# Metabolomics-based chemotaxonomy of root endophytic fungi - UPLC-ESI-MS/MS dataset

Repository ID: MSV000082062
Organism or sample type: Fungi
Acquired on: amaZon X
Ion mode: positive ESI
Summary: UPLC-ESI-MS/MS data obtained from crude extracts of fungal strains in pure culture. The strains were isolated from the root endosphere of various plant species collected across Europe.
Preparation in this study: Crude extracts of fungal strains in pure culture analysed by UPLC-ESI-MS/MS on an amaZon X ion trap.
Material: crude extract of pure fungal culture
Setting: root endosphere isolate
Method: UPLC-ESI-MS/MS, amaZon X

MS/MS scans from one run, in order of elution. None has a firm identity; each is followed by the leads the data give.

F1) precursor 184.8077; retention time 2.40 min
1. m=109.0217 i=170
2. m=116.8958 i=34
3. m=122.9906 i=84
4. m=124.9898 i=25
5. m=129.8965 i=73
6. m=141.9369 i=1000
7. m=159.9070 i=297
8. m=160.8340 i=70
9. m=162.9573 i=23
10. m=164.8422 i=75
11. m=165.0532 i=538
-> Reads as inorganic or metal-containing ion. Confidence 0.65.

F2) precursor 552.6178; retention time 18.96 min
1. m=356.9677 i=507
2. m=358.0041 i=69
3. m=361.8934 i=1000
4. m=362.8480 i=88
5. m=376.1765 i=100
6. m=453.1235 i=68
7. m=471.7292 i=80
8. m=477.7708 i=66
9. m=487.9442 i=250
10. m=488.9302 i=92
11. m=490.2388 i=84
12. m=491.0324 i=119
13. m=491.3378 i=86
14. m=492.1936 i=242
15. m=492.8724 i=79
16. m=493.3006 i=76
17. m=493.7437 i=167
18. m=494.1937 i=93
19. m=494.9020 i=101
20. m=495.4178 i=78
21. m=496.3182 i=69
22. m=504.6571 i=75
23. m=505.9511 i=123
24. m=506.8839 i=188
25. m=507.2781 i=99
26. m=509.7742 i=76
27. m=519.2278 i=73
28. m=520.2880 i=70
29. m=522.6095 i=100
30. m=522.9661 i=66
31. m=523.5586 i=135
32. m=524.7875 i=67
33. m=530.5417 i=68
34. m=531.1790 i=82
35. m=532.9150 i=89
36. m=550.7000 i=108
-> Reads as inorganic or metal-containing ion. Confidence 0.65.
